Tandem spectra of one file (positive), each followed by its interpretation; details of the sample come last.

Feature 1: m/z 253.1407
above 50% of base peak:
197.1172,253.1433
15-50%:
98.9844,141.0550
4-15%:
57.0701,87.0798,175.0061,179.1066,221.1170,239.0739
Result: By mass alone: 57.0701 C4H9+. Candidate ion formulas, none certain: C12H22NaO4+ (score 0.09, explains 58%). The spectrum may be mixed. Elutes at 16.2 min. CE 32.

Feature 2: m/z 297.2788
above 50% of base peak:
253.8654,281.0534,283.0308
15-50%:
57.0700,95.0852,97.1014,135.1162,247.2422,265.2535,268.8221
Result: Tentative composition C19H37O2+. The spectrum may be mixed. Elutes at 16.1 min. CE 32.

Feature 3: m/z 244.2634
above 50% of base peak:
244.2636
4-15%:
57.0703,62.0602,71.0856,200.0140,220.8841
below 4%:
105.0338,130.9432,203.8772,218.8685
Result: Likely formula C15H33NO ([M+H]+, ion C15H34NO+). Elutes at 16.1 min. CE 32.

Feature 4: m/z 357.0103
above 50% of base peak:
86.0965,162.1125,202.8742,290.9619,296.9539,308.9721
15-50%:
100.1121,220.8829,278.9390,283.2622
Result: Likely inorganic or metal-containing ion. The spectrum may be mixed. Elutes at 16.1 min. CE 32.

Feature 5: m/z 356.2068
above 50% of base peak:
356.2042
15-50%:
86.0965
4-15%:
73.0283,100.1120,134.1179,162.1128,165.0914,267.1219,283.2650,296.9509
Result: By mass alone: 165.0914 C10H13O2+, 162.1128 C7H16NO3+, 134.1179 C6H16NO2+, 100.1120 C6H14N+, 86.0965 C5H12N+, 73.0283 C3H5O2+. Commonly read as 86.0965 (leucine or isoleucine immonium), though other structures fit. The spectrum may be mixed. Elutes at 16.2 min. CE 32.

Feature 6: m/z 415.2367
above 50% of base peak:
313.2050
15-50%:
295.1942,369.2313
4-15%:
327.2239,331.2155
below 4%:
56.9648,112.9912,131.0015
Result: Precursor loses CH2O2 to 369.2313. Candidate ion formulas, none certain: C19H35N4O4S+ (score 0.13, explains 83%). Elutes at 16.2 min. CE 32.

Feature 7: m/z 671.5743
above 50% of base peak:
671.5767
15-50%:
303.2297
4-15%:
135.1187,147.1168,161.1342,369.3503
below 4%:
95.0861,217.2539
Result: A weak lead: CE 18:2, C45H76O2, [M+Na]+. Elutes at 16.1 min. CE 32.
Assigned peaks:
- 95.0861 C7H11+
- 147.1168 C11H15+
- 303.2297 C18H32NaO2+
- 671.5767 C45H76NaO2+ precursor

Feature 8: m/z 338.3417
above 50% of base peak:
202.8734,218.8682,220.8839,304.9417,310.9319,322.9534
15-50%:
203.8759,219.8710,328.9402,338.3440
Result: Tentative composition C22H44NO+. Much of the strong signal is not assigned to this ion. The spectrum may be mixed. Elutes at 16.1 min. CE 32.

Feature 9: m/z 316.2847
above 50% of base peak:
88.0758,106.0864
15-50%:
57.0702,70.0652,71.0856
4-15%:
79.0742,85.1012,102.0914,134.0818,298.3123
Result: Likely formula C18H37NO3 ([M+H]+, ion C18H38NO3+). The spectrum may be mixed. Elutes at 16.2 min. CE 32.
Assigned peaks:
- 57.0702 C4H9+
- 70.0652 C4H8N+
- 71.0856 C5H11+
- 85.1012 C6H13+
- 88.0758 C4H10NO+
- 102.0914 C5H12NO+
- 106.0864 C4H12NO2+
- 134.0818 C5H12NO3+
Possible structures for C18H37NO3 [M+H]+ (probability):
- N,N-bis(2-hydroxyethyl)tetradecanamide, CCCCCCCCCCCCCC(=O)N(CCO)CCO, p=25%
- other, p=75%

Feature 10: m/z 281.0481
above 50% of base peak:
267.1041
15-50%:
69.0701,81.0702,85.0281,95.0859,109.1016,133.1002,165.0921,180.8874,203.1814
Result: Likely inorganic or metal-containing ion. A better scan would help confirm this. Elutes at 16.2 min. CE 32.

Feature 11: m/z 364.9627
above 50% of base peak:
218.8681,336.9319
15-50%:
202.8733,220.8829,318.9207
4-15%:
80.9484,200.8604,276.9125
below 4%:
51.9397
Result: Likely inorganic or metal-containing ion. Elutes at 16.1 min. CE 32.

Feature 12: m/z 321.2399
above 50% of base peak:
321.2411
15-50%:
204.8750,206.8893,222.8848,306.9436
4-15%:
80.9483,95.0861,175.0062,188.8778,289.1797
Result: Composition C18H34NaO3+; not identified further. This ion alone may not settle the call. Elutes at 16.1 min. CE 32.

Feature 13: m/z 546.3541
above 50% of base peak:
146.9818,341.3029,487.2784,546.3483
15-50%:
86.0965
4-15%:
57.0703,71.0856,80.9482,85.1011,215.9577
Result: By mass alone: 86.0965 C5H12N+, 85.1011 C6H13+, 71.0856 C5H11+, 57.0703 C4H9+. Commonly read as 86.0965 (leucine or isoleucine immonium), though other structures fit. Elutes at 16.1 min. CE 32.

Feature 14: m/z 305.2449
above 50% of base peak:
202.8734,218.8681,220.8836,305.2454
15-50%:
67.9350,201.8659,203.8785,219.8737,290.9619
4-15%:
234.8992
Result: Composition C18H34NaO2+; not identified further. This ion alone may not settle the call. Much of the strong signal is not assigned to this ion. The spectrum may be mixed. Elutes at 16.1 min. CE 32.

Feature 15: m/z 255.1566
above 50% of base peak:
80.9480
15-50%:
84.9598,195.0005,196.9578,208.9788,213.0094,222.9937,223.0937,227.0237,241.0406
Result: Not annotated. The spectrum may be mixed. Elutes at 16.1 min. CE 32.

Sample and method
Sample origin: Homo sapiens
MS platform: Thermo Q Exactive HF-X Orbitrap
Preparation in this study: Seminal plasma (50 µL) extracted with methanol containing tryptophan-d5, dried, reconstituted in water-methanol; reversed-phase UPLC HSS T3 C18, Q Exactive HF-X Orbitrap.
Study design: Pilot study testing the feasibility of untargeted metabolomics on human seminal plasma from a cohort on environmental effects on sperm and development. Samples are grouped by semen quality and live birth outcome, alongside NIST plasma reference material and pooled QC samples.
Clinical group: normal semen quality
Material: seminal plasma
Birth outcome: Not-live birth
This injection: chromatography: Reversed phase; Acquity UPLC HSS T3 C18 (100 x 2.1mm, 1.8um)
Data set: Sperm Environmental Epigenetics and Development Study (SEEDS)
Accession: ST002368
